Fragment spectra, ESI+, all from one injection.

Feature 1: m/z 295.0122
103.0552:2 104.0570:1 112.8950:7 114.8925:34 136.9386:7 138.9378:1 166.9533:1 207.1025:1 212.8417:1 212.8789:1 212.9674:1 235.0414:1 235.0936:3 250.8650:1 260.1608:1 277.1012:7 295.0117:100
Likely inorganic or metal-containing ion. Confidence 0.80. Eluted at 0.4 min.

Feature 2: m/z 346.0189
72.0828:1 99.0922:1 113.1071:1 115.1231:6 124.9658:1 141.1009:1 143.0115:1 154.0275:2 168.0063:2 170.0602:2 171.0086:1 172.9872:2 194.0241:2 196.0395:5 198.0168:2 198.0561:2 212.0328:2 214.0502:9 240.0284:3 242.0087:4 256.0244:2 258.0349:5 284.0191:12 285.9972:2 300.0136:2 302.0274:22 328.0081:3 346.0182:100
Likely metal adduct ion. Confidence 0.65. Eluted at 0.4 min.

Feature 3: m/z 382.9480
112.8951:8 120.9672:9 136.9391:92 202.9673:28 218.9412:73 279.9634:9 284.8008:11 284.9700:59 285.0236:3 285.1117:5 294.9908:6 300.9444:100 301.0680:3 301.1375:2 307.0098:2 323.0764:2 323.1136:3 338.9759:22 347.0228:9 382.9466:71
Likely inorganic or metal-containing ion. Confidence 0.80. Eluted at 0.4 min.

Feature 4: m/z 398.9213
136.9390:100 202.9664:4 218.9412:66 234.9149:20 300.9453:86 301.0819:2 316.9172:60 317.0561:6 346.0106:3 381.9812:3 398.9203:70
Likely inorganic or metal-containing ion. Confidence 0.80. Eluted at 0.4 min.

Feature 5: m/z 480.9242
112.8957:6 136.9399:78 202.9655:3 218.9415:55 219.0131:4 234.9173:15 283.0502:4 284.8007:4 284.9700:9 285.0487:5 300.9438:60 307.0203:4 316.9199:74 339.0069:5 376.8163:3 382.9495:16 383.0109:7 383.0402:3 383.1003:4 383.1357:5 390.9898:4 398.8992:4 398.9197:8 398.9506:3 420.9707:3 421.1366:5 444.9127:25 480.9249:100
Likely inorganic or metal-containing ion. Confidence 0.80. Eluted at 0.4 min.

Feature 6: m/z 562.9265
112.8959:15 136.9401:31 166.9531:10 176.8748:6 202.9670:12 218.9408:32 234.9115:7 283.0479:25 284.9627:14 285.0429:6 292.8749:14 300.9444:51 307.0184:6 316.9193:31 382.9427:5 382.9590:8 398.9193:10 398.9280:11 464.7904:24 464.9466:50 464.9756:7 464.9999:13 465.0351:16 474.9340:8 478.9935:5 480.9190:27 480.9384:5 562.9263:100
Likely inorganic or metal-containing ion. Confidence 0.80. Eluted at 0.4 min.

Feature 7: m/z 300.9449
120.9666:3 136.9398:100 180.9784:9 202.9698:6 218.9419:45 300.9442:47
Likely inorganic or metal-containing ion. Confidence 0.80. Eluted at 0.5 min.

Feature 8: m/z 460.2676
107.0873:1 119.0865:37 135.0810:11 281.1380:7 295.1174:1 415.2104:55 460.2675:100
Ion formula probably C26H38NO6+. Confidence 0.59. Eluted at 0.6 min.
Peaks: 460.2675 precursor; 415.2104 C24H31O6+ (C2H7N lost); 281.1380 C15H21O5+; 135.0810 C9H11O+

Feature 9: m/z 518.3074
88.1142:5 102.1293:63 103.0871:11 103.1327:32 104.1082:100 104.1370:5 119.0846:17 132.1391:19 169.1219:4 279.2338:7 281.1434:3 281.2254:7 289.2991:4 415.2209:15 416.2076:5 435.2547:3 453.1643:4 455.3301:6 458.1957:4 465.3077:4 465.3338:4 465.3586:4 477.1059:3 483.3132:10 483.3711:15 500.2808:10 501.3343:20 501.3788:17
Ion formula probably C27H45NNaO7+. Another ion of the same compound would help confirm this. Eluted at 0.6 min.

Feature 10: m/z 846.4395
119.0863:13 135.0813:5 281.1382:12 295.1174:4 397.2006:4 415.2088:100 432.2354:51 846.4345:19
By mass alone: 135.0813 C9H11O+, 119.0863 C9H11+. Eluted at 0.6 min.

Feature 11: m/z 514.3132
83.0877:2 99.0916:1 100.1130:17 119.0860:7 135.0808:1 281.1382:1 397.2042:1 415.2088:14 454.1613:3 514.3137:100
By mass alone: 135.0808 C9H11O+, 119.0860 C9H11+, 100.1130 C6H14N+. Eluted at 0.6 min.

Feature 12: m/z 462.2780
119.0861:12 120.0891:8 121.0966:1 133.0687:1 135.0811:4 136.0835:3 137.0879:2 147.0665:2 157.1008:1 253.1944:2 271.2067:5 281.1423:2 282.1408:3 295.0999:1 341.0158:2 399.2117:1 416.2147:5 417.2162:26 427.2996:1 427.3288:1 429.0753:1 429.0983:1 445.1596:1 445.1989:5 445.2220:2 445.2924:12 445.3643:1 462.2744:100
By mass alone: 135.0811 C9H11O+, 119.0861 C9H11+. Eluted at 0.6 min.

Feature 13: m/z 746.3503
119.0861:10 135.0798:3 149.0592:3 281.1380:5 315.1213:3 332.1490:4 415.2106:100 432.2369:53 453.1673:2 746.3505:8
By mass alone: 119.0861 C9H11+. Ranked ion formulas (unconfirmed): C42H52NO11+ (96% of fragment height). Eluted at 0.7 min.

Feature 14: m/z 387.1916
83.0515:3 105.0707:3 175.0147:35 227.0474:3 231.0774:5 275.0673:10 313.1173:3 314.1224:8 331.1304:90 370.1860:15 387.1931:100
Losses from the precursor: C4H8 to 331.1304. Ranked ion formulas (unconfirmed): C21H27N2O5+ (67% of fragment height); C24H28NaO3+ (64% of fragment height). Eluted at 0.7 min.

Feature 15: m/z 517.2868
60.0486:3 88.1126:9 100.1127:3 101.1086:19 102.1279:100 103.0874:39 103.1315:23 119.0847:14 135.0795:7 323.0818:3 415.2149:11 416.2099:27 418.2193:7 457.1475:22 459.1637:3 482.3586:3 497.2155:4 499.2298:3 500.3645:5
By mass alone: 119.0847 C9H11+, 103.0874 C4H11N2O+, 102.1279 C6H16N+, 88.1126 C5H14N+. Eluted at 0.7 min.

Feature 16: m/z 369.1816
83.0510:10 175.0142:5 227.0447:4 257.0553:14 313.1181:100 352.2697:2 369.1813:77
Ion formula probably C21H25N2O4+. Confidence 0.73. Eluted at 0.8 min.
Peaks: 369.1813 precursor; 313.1181 C17H17N2O4+ (C4H8 lost); 257.0553 C13H9N2O4+

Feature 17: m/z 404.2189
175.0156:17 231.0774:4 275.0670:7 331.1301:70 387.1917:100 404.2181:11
Likely metal adduct ion. Confidence 0.57. Eluted at 0.8 min.

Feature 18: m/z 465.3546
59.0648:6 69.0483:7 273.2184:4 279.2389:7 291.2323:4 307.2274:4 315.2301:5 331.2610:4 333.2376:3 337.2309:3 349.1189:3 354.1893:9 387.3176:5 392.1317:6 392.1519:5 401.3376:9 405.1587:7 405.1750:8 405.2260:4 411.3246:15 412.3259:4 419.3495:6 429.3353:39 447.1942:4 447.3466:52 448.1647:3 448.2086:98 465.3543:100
Losses from the precursor: H2O to 447.3466, 2 H2O to 429.3353, 3 H2O to 411.3246. Eluted at 0.9 min.

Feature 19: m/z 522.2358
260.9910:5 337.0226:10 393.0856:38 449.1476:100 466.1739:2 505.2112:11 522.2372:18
Losses from the precursor: NH3 to 505.2112. Ranked ion formulas (unconfirmed): C23H40NO10S+ (100% of fragment height). If right, neutral C23H36O10S, [M+NH4]+. Under C23H40NO10S+: fragment formulas: 505.2112 C23H37O10S+, 449.1476 C19H29O10S+, 393.0856 C15H21O10S+, 337.0226 C11H13O10S+, 260.9910 C5H9O10S+. Eluted at 0.9 min.

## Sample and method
Run type: pooled QC
Study: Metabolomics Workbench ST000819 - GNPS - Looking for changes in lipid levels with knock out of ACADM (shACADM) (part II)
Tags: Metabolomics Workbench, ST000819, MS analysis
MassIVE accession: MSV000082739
